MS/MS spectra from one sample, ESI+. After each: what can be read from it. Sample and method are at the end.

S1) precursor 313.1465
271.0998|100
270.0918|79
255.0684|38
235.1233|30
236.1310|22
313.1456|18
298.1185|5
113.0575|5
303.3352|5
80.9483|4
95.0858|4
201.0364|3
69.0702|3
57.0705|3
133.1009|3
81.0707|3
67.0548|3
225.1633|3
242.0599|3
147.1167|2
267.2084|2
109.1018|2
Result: Tentative composition C19H22ClN2+. (p = 0.61). It comes off at 598 s.
Assigned peaks: 235.1233 C16H15N2+; 236.1310 C16H16N2+•; 255.0684 C15H12ClN2+; 271.0998 C16H16ClN2+; 313.1456 precursor

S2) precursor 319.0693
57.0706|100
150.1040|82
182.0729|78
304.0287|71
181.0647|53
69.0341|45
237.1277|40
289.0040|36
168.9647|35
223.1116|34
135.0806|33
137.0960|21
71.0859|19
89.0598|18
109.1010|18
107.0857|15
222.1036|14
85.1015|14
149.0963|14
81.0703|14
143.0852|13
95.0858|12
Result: Candidate ion formulas, none certain: C17H20BrO+ (score 0.28, explains 51%). Fragments with one fitting formula: 135.0806 C9H11O+, 107.0857 C8H11+, 95.0858 C7H11+, 89.0598 C4H9O2+, 85.1015 C6H13+, 81.0703 C6H9+, 71.0859 C5H11+, 69.0341 C4H5O+, 57.0706 C4H9+. Possible markers: 89.0598 (polyethylene glycol unit). It comes off at 615 s.

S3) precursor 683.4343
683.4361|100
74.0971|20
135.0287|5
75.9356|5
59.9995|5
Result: Tentative composition C35H64NaO11+. Another ion of the same compound would help confirm this. It comes off at 616 s.

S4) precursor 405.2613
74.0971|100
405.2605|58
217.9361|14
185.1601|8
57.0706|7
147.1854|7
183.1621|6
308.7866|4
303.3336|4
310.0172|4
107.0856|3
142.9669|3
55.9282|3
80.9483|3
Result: Fragments with one fitting formula: 74.0971 C4H12N+, 57.0706 C4H9+. It comes off at 635 s.

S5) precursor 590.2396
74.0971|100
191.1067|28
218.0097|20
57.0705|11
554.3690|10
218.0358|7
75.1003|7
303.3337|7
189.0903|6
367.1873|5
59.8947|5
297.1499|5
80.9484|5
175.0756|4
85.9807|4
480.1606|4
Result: Candidate ion formulas, none certain: C21H40N3O16+ (score 0.09, explains 71%). Fragments with one fitting formula: 74.0971 C4H12N+, 57.0705 C4H9+. It comes off at 639 s.

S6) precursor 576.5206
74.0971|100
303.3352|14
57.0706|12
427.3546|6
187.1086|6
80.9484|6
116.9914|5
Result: Candidate ion formulas, none certain: C33H70NO6+ (score 0.54, explains 50%). Fragments with one fitting formula: 74.0971 C4H12N+, 57.0706 C4H9+. It comes off at 697 s.

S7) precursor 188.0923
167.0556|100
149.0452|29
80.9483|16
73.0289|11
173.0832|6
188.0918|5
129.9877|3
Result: Reads as siloxane background ion. (p = 0.95). It comes off at 783 s.

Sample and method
Source given for the study: environmental samples
Mass spectrometer: Q Exactive HF
Preparation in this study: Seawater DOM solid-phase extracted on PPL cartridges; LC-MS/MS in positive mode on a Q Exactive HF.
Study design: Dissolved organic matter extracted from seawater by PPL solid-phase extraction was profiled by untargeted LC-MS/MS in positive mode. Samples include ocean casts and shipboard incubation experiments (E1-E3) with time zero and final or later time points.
Sample metadata: method: LC-MS/MS positive mode, Q Exactive HF; setting: incubation experiment E1; material: seawater dissolved organic matter; extract: PPL solid-phase extraction
Title: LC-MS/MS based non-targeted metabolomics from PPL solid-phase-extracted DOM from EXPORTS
Tags: DOM, LC-MS/MS
MassIVE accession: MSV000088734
